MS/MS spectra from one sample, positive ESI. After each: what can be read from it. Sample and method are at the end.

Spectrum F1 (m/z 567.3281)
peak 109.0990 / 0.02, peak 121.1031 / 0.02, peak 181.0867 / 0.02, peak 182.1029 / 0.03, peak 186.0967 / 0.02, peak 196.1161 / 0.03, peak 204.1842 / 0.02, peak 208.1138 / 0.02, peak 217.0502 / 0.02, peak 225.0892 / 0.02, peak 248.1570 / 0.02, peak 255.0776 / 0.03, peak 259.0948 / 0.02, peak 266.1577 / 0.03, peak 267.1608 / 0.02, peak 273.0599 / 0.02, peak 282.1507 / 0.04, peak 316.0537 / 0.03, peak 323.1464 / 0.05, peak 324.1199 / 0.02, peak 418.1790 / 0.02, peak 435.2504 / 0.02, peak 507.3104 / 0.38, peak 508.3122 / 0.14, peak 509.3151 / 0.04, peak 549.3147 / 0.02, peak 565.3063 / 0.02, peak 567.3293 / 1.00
Ion C32H48NaO7+, likely [M+Na]+ of C32H48O7; structure open. This scan alone may not settle the call. (p = 0.74). Eluted at 399 s.
Assigned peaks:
  567.3293 C32H48NaO7+ precursor
  507.3104 C32H43O5+ loss of H5NaO2
  435.2504 C26H36NaO4+ loss of C6H12O3
  323.1464 C15H24NaO6+
  259.0948 C13H16NaO4+
  225.0892 C13H14NaO2+
  217.0502 C12H9O4+
  181.0867 C10H13O3+

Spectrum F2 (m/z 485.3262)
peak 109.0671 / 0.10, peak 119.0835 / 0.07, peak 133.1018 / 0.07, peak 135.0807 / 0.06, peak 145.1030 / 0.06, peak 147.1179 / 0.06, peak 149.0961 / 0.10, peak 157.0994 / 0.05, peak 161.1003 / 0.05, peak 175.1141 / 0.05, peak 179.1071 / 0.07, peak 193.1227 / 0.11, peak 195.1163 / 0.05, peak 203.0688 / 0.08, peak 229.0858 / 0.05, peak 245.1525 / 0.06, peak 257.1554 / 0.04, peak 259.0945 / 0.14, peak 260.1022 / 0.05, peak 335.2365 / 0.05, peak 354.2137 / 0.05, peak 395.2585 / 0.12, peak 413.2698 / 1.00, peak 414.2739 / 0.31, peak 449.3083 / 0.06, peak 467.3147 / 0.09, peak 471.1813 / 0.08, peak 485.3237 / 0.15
Best ion formula, uncertain: C30H45O5+. (p = 0.77). Eluted at 399 s.
Assigned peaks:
  485.3237 C30H45O5+ precursor
  467.3147 C30H43O4+ loss of H2O
  413.2698 C26H37O4+ loss of C4H8O
  395.2585 C26H35O3+ loss of C4H10O2
  335.2365 C24H31O+ loss of C6H14O4
  229.0858 C14H13O3+
  195.1163 C15H15+
  193.1227 C12H17O2+
  179.1071 C11H15O2+
  149.0961 C10H13O+
  147.1179 C11H15+
  135.0807 C9H11O+
  133.1018 C10H13+

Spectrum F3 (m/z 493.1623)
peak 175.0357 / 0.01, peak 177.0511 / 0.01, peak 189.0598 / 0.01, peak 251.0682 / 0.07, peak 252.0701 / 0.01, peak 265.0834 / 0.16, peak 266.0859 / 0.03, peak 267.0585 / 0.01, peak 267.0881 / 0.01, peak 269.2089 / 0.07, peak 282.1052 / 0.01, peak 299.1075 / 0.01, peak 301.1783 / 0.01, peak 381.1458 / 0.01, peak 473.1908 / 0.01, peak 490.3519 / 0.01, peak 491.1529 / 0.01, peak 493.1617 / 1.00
Ion C29H26NaO6+, likely [M+Na]+ of C29H26O6; structure open. Class: Coumarins and derivatives. (p = 0.79). Eluted at 400 s.
Assigned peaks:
  493.1617 C29H26NaO6+ precursor
  299.1075 C21H15O2+ loss of C8H11NaO4
  265.0834 C15H14NaO3+
  251.0682 C14H12NaO3+
  175.0357 C8H8NaO3+

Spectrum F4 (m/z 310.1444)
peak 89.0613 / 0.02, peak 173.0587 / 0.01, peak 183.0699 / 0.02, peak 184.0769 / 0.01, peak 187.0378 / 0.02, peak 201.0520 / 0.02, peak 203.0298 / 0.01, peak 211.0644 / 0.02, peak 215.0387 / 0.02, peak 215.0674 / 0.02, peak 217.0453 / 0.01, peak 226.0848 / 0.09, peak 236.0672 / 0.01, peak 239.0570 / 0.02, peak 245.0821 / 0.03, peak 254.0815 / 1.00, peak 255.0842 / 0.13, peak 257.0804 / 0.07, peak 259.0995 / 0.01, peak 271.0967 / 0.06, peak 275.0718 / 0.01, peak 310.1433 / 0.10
Ion C19H20NO3+, likely [M+H]+ of C19H19NO3; structure open. (p = 0.74). Eluted at 400 s.
Assigned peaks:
  310.1433 C19H20NO3+ precursor
  254.0815 C15H12NO3+ loss of C4H8

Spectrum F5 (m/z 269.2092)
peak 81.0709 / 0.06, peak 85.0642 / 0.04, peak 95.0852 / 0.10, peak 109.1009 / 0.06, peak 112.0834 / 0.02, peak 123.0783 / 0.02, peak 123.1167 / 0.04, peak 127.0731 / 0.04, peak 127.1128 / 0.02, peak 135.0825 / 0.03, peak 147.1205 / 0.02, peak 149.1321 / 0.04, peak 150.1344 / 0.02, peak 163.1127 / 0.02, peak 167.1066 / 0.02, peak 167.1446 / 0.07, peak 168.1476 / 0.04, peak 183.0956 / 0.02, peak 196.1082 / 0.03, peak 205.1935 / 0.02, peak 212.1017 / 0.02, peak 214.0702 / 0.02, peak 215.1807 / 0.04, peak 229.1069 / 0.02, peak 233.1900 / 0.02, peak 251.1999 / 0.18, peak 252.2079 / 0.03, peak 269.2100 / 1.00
Best ion formula, uncertain: C14H30NaO3+. Another ion of the same compound would help confirm this. Eluted at 405 s.

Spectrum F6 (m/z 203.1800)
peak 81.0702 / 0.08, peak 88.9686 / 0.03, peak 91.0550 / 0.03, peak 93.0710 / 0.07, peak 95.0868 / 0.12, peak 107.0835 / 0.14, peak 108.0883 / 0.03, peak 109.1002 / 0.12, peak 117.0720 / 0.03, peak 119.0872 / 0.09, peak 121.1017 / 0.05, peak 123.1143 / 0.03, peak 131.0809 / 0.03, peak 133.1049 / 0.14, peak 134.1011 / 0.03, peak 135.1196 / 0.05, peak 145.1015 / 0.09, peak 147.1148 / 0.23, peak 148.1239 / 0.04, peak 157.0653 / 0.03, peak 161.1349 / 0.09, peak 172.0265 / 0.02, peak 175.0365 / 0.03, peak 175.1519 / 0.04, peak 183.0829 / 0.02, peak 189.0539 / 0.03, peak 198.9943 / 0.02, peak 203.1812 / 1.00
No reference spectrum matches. No confident formula. Fragments with one fitting formula: 145.1015 C11H13+, 121.1017 C9H13+, 81.0702 C6H9+. Eluted at 407 s.

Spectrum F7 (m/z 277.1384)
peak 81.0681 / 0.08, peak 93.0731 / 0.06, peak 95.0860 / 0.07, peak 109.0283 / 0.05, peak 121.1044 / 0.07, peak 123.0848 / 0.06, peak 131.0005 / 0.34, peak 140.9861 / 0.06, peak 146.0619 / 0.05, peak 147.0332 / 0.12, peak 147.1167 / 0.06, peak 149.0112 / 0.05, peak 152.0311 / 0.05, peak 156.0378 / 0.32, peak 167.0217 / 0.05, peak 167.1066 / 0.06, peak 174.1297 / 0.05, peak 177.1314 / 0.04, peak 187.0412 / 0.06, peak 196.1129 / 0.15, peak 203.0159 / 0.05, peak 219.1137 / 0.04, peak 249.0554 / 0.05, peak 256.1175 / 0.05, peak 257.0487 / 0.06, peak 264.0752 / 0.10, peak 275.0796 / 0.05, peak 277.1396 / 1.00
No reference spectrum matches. No confident formula. Fragments with one fitting formula: 147.1167 C11H15+, 95.0860 C7H11+. Eluted at 410 s.

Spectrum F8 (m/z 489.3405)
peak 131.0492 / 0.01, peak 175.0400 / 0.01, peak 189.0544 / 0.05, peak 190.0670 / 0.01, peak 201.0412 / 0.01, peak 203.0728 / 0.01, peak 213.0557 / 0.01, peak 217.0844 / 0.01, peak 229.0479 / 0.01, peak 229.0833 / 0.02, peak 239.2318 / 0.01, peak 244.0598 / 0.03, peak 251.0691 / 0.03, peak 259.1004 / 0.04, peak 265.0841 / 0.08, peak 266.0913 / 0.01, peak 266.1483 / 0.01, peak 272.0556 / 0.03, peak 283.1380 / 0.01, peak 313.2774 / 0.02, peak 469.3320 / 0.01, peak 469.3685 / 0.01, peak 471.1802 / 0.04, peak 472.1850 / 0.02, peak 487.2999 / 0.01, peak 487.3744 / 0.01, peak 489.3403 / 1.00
Best ion formula, uncertain: C24H50NaO8+. Another ion of the same compound would help confirm this. Eluted at 411 s.

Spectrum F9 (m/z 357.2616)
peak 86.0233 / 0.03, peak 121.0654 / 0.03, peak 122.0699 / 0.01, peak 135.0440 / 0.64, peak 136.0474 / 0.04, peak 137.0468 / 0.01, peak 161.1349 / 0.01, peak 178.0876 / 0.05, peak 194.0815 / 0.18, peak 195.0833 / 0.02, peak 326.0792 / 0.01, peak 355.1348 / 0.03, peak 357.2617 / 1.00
The ion is C18H38NaO5+. Another ion of the same compound would help confirm this. Eluted at 411 s.

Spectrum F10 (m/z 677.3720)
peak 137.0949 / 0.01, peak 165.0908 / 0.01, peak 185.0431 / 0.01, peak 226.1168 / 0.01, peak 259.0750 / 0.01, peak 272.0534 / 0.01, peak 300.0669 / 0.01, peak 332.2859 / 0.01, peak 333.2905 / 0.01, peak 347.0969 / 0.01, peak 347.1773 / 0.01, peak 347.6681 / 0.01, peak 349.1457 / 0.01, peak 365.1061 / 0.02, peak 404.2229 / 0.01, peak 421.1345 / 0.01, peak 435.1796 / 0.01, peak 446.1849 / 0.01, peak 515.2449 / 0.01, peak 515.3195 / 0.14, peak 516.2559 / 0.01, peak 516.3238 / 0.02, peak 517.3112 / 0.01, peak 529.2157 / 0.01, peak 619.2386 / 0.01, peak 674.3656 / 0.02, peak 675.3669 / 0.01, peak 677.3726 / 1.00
Ion C31H58NaO14+, likely [M+Na]+ of C31H58O14; structure open. (p = 0.73). Eluted at 412 s.
Assigned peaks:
  677.3726 C31H58NaO14+ precursor
  515.3195 C25H48NaO9+ loss of C6H10O5
  515.2449 C23H40NaO11+ loss of C8H18O3
  365.1061 C12H22NaO11+
  347.0969 C14H19O10+
  259.0750 C18H11O2+
  185.0431 C6H10NaO5+
  165.0908 C10H13O2+

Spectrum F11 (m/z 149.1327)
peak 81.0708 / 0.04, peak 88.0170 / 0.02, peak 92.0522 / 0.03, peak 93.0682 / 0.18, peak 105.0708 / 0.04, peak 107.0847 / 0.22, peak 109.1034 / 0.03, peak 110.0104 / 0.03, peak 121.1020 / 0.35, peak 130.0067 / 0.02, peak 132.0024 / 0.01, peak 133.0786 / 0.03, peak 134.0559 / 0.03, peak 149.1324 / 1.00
The ion is C11H17+. This scan alone may not settle the call. (p = 0.98). Eluted at 414 s.
Assigned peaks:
  149.1324 C11H17+ precursor
  121.1020 C9H13+ loss of C2H4
  107.0847 C8H11+ loss of C3H6
  105.0708 C8H9+ loss of C3H8
  81.0708 C6H9+ loss of C5H8
Ranked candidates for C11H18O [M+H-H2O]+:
  2-(4-methylcyclohex-3-en-1-yl)but-3-en-2-ol, C=CC(C)(O)C1CC=C(C)CC1 21%
  Nopol, CC1(C)C2CC=C(CCO)C1C2 19%
  2,5,5-trimethyl-6-methylidenebicyclo[2.2.1]heptan-2-ol, C=C1C2CC(CC2(C)O)C1(C)C 13%
  something else 47%

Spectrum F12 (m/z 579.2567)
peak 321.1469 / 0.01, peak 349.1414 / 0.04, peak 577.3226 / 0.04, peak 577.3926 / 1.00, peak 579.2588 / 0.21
Best ion formula, uncertain: C31H40NaO9+. Much of the strong signal is not assigned to this ion. Eluted at 415 s.

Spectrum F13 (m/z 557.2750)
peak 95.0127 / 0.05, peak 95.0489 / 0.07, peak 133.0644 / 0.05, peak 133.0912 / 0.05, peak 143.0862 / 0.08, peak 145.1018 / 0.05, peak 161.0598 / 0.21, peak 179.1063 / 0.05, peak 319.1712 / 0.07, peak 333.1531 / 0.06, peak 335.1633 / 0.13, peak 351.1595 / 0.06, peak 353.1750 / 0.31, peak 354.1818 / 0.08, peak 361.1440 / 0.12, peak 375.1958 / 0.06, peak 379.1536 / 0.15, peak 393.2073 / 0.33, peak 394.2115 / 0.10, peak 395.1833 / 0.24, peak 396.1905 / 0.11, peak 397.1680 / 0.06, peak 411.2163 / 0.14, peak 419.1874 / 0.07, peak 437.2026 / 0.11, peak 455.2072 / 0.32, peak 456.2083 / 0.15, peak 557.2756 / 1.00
Best ion formula, uncertain: C31H41O9+. This scan alone may not settle the call. (p = 0.89). Eluted at 415 s.
Assigned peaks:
  557.2756 C31H41O9+ precursor
  455.2072 C26H31O7+ loss of C5H10O2
  411.2163 C25H31O5+ loss of C6H10O4
  393.2073 C25H29O4+ loss of C6H12O5
  379.1536 C23H23O5+ loss of C8H18O4
  375.1958 C25H27O3+ loss of C6H14O6
  354.1818 C22H26O4+•
  353.1750 C22H25O4+
  351.1595 C22H23O4+
  335.1633 C22H23O3+
  179.1063 C11H15O2+
  161.0598 C10H9O2+
  145.1018 C11H13+
  143.0862 C11H11+
  133.0644 C9H9O+
  95.0489 C6H7O+
  95.0127 C5H3O2+

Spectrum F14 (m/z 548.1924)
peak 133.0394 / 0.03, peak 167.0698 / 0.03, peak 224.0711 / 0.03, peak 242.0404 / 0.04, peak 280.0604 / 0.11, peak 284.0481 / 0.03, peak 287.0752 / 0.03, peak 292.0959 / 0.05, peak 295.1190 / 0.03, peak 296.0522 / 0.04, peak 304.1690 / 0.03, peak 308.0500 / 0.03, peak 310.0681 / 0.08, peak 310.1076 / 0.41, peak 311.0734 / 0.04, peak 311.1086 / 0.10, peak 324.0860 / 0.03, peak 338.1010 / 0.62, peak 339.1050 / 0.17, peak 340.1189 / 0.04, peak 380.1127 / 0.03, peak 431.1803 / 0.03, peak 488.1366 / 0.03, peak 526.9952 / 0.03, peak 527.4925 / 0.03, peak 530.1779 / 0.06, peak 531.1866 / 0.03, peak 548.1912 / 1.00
[M+H]+ of C30H29NO9; a weak lead is COc1cc(C2Oc3ccc4c(=O)c5c(O)cc6c(c5n(C)c4c3OC2CO)C=CC(C)(C)O6)cc(OC)c1O or something close to it. (p = 0.50). Eluted at 416 s.
Assigned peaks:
  548.1912 C30H30NO9+ precursor
  380.1127 C21H18NO6+ loss of C9H12O3
  340.1189 C19H18NO5+
  338.1010 C16H18O8+•
  324.0860 C18H14NO5+
  310.1076 C18H16NO4+
  310.0681 C14H14O8+•
  304.1690 C21H22NO+
  280.0604 C16H10NO4+
  224.0711 C14H10NO2+
  167.0698 C9H11O3+
Ranked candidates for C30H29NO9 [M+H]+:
  COc1cc(C2Oc3ccc4c(=O)c5c(O)cc6c(c5n(C)c4c3OC2CO)C=CC(C)(C)O6)cc(OC)c1O 31%
  something else 69%

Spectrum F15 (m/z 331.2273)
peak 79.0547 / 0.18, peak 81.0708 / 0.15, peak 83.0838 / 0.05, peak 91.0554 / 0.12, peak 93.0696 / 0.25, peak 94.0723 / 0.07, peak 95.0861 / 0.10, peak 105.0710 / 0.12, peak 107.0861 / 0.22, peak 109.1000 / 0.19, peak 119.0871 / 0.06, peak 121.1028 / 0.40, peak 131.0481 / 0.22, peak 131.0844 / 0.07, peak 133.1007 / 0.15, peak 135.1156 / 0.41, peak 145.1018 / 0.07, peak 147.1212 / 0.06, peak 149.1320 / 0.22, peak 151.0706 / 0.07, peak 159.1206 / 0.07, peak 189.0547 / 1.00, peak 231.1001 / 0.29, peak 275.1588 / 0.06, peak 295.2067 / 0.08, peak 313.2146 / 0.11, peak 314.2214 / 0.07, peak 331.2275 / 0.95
The ion is C21H31O3+. This scan alone may not settle the call. (p = 0.96). Eluted at 417 s.
Assigned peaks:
  331.2275 C21H31O3+ precursor
  295.2067 C21H27O+ loss of 2 H2O
  189.0547 C11H9O3+ loss of C10H22
  149.1320 C11H17+ loss of C10H14O3
  145.1018 C11H13+ loss of C10H18O3
  133.1007 C10H13+ loss of C11H18O3
  107.0861 C8H11+
  95.0861 C7H11+
  93.0696 C7H9+
  81.0708 C6H9+
  79.0547 C6H7+

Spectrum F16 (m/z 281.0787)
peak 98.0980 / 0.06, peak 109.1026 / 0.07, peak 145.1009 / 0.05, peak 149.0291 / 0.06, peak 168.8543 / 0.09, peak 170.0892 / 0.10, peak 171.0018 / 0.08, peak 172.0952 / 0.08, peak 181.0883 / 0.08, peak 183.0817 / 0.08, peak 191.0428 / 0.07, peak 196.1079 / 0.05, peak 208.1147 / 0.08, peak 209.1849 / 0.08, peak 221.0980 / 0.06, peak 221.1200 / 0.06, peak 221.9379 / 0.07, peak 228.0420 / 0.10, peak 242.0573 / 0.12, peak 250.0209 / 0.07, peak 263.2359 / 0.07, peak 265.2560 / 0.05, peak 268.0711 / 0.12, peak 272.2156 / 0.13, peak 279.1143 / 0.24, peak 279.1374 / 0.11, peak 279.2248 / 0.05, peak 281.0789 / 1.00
Best ion formula, uncertain: C15H14NaO4+. This scan alone may not settle the call. Eluted at 417 s.

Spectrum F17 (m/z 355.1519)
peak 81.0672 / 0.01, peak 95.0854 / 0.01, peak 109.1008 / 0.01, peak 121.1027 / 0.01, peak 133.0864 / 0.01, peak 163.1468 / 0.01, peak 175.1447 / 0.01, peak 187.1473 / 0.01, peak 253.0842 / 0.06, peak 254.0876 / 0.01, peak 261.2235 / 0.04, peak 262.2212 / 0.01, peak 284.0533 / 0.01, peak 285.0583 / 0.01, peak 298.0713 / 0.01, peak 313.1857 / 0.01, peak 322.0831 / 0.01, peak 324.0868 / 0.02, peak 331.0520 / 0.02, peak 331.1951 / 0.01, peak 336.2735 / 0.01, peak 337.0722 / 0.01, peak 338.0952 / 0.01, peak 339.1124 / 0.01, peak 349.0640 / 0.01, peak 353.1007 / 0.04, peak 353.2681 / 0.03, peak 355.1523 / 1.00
Best ion formula, uncertain: C19H24NaO5+. Eluted at 419 s.

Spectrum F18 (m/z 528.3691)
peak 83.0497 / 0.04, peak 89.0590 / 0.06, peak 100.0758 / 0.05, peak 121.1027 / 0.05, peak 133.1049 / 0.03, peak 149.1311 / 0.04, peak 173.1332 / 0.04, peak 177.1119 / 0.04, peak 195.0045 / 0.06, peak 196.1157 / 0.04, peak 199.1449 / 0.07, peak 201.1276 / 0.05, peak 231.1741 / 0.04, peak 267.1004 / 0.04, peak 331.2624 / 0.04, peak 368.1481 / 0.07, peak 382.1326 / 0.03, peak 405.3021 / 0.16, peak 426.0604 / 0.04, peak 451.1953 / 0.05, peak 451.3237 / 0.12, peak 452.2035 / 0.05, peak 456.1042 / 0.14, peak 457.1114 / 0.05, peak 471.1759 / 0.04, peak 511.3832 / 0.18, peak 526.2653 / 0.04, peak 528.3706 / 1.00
Best ion formula, uncertain: C32H50NO5+. Eluted at 424 s.

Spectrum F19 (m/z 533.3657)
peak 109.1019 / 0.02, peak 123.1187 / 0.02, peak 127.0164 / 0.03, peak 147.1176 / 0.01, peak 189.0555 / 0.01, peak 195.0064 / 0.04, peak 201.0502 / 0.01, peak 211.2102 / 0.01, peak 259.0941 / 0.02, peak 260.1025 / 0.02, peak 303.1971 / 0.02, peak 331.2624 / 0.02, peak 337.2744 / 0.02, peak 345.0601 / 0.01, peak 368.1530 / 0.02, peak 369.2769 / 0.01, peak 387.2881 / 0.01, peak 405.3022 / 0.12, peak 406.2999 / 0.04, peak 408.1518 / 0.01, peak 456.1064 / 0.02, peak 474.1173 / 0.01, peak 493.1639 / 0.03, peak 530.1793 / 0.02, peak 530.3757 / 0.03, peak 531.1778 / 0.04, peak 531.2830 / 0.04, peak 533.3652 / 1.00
Best ion formula, uncertain: C26H54NaO9+. Another ion of the same compound would help confirm this. Eluted at 424 s.

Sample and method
Sample origin: Citrus sinensis
MS platform: maXis 4G
Study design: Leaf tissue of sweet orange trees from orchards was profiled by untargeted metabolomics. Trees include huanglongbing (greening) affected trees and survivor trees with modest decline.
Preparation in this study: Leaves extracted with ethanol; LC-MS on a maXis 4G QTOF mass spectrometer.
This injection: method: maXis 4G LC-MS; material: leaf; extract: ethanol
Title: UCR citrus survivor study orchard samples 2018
